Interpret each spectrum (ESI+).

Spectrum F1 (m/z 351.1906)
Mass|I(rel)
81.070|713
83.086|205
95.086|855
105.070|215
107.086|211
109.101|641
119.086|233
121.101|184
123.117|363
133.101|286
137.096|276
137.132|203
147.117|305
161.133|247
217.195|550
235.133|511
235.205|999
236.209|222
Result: By mass alone: 161.133 C12H17+, 147.117 C11H15+, 137.132 C10H17+, 133.101 C10H13+, 123.117 C9H15+, 121.101 C9H13+, 119.086 C9H11+, 109.101 C8H13+, 107.086 C8H11+, 105.070 C8H9+, 95.086 C7H11+, 83.086 C6H11+, 81.070 C6H9+. Ranked ion formulas (unconfirmed): C18H27N2O5+ (92% of fragment height); C21H28NaO3+ (92% of fragment height). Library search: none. RT 474 s.

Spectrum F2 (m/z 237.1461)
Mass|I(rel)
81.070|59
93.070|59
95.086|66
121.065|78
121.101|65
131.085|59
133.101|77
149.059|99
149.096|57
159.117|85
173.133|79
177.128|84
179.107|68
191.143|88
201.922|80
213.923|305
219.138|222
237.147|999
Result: Tentative composition C12H22NaO3+. This spectrum alone may not be enough to confirm it. RT 474 s.

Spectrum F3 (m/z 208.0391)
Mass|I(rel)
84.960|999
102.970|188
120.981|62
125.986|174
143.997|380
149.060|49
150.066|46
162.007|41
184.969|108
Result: Reads as calcium adduct ion (CaC7H10N3O2+). (p = 0.80). RT 475 s.

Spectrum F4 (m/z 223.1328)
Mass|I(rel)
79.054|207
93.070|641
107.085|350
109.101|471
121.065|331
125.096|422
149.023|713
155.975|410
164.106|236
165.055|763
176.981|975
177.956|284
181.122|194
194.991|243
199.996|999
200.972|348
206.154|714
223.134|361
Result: Likely formula C13H18O3 ([M+H]+, ion C13H19O3+). Much of the strong signal is not assigned to this ion. RT 477 s.

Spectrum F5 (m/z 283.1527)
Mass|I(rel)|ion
83.086|134|C6H11+
85.029|174|C4H5O2+ (C11H18O3 lost)
95.086|67|C7H11+ (C8H12O5 lost)
107.086|457|C8H11+ (C7H12O5 lost)
109.102|57|C8H13+ (C7H10O5 lost)
125.096|999|C8H13O+ (C7H10O4 lost)
126.099|52|
135.117|56|C10H15+ (C5H8O5 lost)
139.076|153|C8H11O2+ (C7H12O3 lost)
139.112|64|C9H15O+ (C6H8O4 lost)
141.054|129|C7H9O3+ (C8H14O2 lost)
145.101|127|C11H13+ (C4H10O5 lost)
149.060|208|C9H9O2+ (C6H14O3 lost)
181.123|348|C11H17O2+ (C4H6O3 lost)
205.122|222|C13H17O2+ (C2H6O3 lost)
223.133|552|C13H19O3+ (C2H4O2 lost)
224.137|153|
283.152|72|C15H23O5+ (precursor)
Result: Likely formula C15H22O5 ([M+H]+, ion C15H23O5+). (p = 0.88). RT 478 s.

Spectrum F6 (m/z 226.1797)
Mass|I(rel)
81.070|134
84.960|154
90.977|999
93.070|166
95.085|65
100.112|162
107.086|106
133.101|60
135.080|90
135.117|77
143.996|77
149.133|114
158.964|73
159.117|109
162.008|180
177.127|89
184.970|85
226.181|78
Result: Tentative composition C13H24NO2+. Much of the strong signal is not assigned to this ion. RT 479 s.

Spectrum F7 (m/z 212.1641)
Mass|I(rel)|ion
79.054|262|C6H7+ (C6H15NO2 lost)
81.070|954|C6H9+ (C6H13NO2 lost)
83.086|265|C6H11+ (C6H11NO2 lost)
88.076|281|C4H10NO+ (C8H12O lost)
88.953|301|
91.054|220|C7H7+ (C5H15NO2 lost)
93.070|739|C7H9+ (C5H13NO2 lost)
95.085|280|C7H11+ (C5H11NO2 lost)
107.086|456|C8H11+ (C4H11NO2 lost)
121.101|328|C9H13+ (C3H9NO2 lost)
133.101|251|C10H13+ (C2H9NO2 lost)
135.117|393|C10H15+ (C2H7NO2 lost)
145.042|225|
149.133|999|C11H17+ (CH5NO2 lost)
150.136|218|
159.117|508|C12H15+ (2 H2O + NH3 lost)
177.128|270|C12H17O+ (H2O + NH3 lost)
195.138|411|C12H19O2+ (NH3 lost)
Result: Likely formula C12H21NO2 ([M+H]+, ion C12H22NO2+). (p = 0.79). RT 479 s.

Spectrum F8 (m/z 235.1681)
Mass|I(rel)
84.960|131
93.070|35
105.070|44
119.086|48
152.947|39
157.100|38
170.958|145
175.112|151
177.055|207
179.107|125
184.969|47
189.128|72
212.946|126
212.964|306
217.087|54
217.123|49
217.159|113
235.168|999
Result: Tentative composition C15H23O2+. RT 480 s.

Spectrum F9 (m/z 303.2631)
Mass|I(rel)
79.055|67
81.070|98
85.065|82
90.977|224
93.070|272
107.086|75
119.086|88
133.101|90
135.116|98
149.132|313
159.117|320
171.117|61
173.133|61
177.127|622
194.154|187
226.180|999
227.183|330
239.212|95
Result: By mass alone: 93.070 C7H9+, 81.070 C6H9+, 79.055 C6H7+. No confident formula. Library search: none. RT 480 s.

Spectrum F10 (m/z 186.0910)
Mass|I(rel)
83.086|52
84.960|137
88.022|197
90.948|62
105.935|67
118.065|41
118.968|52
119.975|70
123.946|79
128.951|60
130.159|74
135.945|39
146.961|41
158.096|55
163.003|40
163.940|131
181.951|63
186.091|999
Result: Tentative composition C12H12NO+. This ion alone may not settle the call. RT 480 s.

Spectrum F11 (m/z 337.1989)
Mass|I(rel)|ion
81.034|437|C5H5O+
83.086|337|C6H11+
91.054|214|C7H7+
93.070|224|C7H9+
95.049|280|C6H7O+
101.060|233|C5H9O2+
105.070|249|C8H9+
111.080|117|C7H11O+
119.086|245|C9H11+
133.101|233|C10H13+
147.117|229|C11H15+ (C8H14O5 lost)
157.101|216|C12H13+ (C7H16O5 lost)
168.138|205|
175.112|274|C12H15O+ (C7H14O4 lost)
193.122|620|C12H17O2+ (C7H12O3 lost)
194.130|195|C12H18O2+•
211.157|999|
337.199|699|C19H29O5+ (precursor)
Result: Tentative composition C19H29O5+. A better scan would help confirm this. (p = 0.87). RT 481 s.

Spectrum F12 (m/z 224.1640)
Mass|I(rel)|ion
79.054|88|C6H7+ (C7H15NO2 lost)
90.976|63|
93.070|236|C7H9+ (C6H13NO2 lost)
95.085|59|C7H11+ (C6H11NO2 lost)
101.950|74|
109.101|53|C8H13+ (C5H9NO2 lost)
121.065|121|C8H9O+ (C5H13NO lost)
124.087|74|
125.071|120|
155.974|78|
160.987|91|
164.107|256|C10H14NO+ (C3H8O lost)
165.055|233|
177.956|61|
200.972|62|
206.154|713|C13H20NO+ (H2O lost)
207.157|89|
224.164|999|C13H22NO2+ (precursor)
Result: Likely formula C13H21NO2 ([M+H]+, ion C13H22NO2+). (p = 0.88). RT 482 s.

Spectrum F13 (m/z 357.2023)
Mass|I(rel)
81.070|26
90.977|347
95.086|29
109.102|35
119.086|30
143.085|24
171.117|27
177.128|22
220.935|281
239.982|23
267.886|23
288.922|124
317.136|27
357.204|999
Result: The ion is C20H30NaO4+. This ion alone may not settle the call. RT 482 s.

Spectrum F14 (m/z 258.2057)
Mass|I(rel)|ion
81.070|769|C6H9+ (C8H19NO3 lost)
83.086|215|C6H11+ (C8H17NO3 lost)
85.065|587|C5H9O+ (C9H19NO2 lost)
95.086|459|C7H11+ (C7H17NO3 lost)
97.101|109|C7H13+ (C7H15NO3 lost)
119.086|103|C9H11+ (C5H17NO3 lost)
121.101|194|C9H13+ (C5H15NO3 lost)
123.117|111|C9H15+ (C5H13NO3 lost)
147.117|638|C11H15+ (C3H13NO3 lost)
165.128|583|C11H17O+ (C3H11NO2 lost)
182.154|99|C11H20NO+ (C3H8O2 lost)
183.138|420|C11H19O2+ (C3H9NO lost)
200.164|796|C11H22NO2+ (C3H6O lost)
201.148|285|C11H21O3+ (C3H7N lost)
234.952|301|
240.195|98|C14H26NO2+ (H2O lost)
240.269|999|
241.272|236|
Result: Tentative composition C14H28NO3+. (p = 0.79). RT 482 s.

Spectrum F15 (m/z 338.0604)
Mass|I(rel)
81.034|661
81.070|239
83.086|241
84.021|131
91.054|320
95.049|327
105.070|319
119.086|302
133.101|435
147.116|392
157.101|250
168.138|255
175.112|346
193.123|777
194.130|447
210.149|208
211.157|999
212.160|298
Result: By mass alone: 133.101 C10H13+, 119.086 C9H11+, 105.070 C8H9+, 91.054 C7H7+, 83.086 C6H11+, 81.070 C6H9+. No confident formula. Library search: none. RT 483 s.

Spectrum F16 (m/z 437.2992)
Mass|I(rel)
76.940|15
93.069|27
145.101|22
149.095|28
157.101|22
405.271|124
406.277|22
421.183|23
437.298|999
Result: By mass alone: 157.101 C12H13+, 145.101 C11H13+, 93.069 C7H9+. No confident formula. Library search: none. RT 485 s.

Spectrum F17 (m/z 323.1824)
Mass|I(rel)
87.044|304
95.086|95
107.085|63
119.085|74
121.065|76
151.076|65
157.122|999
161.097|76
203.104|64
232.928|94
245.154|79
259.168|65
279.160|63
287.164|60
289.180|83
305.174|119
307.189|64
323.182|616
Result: By mass alone: 119.085 C9H11+, 107.085 C8H11+, 95.086 C7H11+, 87.044 C4H7O2+. Ranked ion formulas (unconfirmed): C16H28NaO5+ (83% of fragment height). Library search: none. RT 485 s.

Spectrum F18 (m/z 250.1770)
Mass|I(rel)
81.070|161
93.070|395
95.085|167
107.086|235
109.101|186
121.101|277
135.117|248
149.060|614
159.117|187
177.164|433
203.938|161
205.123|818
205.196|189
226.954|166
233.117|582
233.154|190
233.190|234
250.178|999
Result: The ion is C13H25NNaO2+. This ion alone may not settle the call. RT 486 s.

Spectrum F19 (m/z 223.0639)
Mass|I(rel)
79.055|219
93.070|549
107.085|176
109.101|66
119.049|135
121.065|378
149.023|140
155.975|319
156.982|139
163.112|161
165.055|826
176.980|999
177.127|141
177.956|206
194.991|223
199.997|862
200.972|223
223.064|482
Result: By mass alone: 107.085 C8H11+, 93.070 C7H9+, 79.055 C6H7+. No confident formula. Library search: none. RT 488 s.

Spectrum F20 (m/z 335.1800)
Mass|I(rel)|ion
95.086|125|C7H11+
97.065|104|C6H9O+
107.085|122|C8H11+
109.101|280|C8H13+
121.101|114|C9H13+
133.101|117|C10H13+
135.080|115|C9H11O+
145.102|118|C11H13+ (C6H15NaO5 lost)
149.096|102|C10H13O+ (C7H15NaO4 lost)
173.098|105|
173.133|119|C13H17+ (C4H11NaO5 lost)
177.090|109|C11H13O2+ (C6H15NaO3 lost)
273.145|105|C15H22NaO3+ (C2H6O2 lost)
289.182|114|
299.165|163|
317.175|272|
317.210|108|
335.183|999|C17H28NaO5+ (precursor)
Result: Tentative composition C17H28NaO5+. A better scan would help confirm this. (p = 0.78). RT 488 s.
Possible structures for C17H28O5 [M+Na]+ (probability): Arteether, CCOC1OC2OC3(C)CCC4C(C)CCC(C1C)C24OO3, p=0.40 | other, p=0.60

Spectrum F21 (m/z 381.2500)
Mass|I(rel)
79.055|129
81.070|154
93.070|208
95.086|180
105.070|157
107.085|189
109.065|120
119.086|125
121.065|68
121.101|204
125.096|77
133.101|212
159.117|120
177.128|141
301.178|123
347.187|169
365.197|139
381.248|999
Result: By mass alone: 159.117 C12H15+, 133.101 C10H13+, 121.101 C9H13+, 119.086 C9H11+, 107.085 C8H11+, 105.070 C8H9+, 95.086 C7H11+, 93.070 C7H9+, 81.070 C6H9+, 79.055 C6H7+. No confident formula. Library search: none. RT 488 s.

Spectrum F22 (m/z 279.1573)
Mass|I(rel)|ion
80.948|703|
95.086|121|C7H11+ (C9H12O4 lost)
97.065|175|C6H9O+ (C10H14O3 lost)
107.086|119|C8H11+ (C8H12O4 lost)
109.101|96|C8H13+ (C8H10O4 lost)
123.080|92|C8H11O+ (C8H12O3 lost)
137.096|112|C9H13O+ (C7H10O3 lost)
149.024|749|C8H5O3+ (C8H18O lost)
155.107|180|C9H15O2+ (C7H8O2 lost)
173.132|97|C13H17+ (C3H6O4 lost)
203.108|103|C13H15O2+ (C3H8O2 lost)
214.921|123|
215.142|93|C15H19O+ (CH2O2 + H2O lost)
219.138|145|C14H19O2+ (C2H4O2 lost)
245.117|92|C15H17O3+ (CH6O lost)
261.149|272|C16H21O3+ (H2O lost)
263.128|134|C15H19O4+ (CH4 lost)
279.158|999|C16H23O4+ (precursor)
Result: Tentative composition C16H23O4+. Likely class: Benzene and substituted derivatives. (p = 0.79). RT 489 s.

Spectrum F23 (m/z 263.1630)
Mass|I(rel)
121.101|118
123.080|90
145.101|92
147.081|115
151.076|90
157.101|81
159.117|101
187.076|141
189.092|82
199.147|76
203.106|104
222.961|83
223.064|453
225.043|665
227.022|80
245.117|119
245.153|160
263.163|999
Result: The ion is C16H23O3+. RT 489 s.

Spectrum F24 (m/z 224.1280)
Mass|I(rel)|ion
79.055|89|C6H7+ (C6H11NO3 lost)
90.977|91|
93.070|324|C7H9+ (C5H9NO3 lost)
101.950|105|
109.101|86|C8H13+ (C4H5NO3 lost)
119.086|48|C9H11+ (C3H7NO3 lost)
121.065|174|C8H9O+ (C4H9NO2 lost)
121.101|48|C9H13+ (C3H5NO3 lost)
124.087|118|
125.071|161|
155.975|135|
160.987|116|
164.107|89|C10H14NO+ (C2H4O2 lost)
165.055|369|C9H9O3+ (C3H9N lost)
180.175|116|
200.972|77|
206.154|328|
224.128|999|C12H18NO3+ (precursor)
Result: Tentative composition C12H18NO3+. (p = 0.84). RT 491 s.

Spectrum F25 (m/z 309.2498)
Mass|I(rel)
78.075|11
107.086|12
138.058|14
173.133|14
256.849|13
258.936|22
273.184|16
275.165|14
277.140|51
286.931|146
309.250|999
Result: The ion is C16H34N2NaO2+. This ion alone may not settle the call. RT 491 s.

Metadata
Source given for the study: environmental samples
Acquired on: Q Exactive
Preparation in this study: Seawater extracted on PPL solid-phase cartridges, eluted with methanol; LC-MS/MS in positive mode on a Q Exactive.
Study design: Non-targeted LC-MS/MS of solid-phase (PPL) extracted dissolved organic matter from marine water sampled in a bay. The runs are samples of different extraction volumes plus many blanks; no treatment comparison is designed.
Extract: PPL solid-phase extraction
Material: seawater dissolved organic matter
Method: positive mode
Project: Marine DOM Hawaii K-Bay Survey
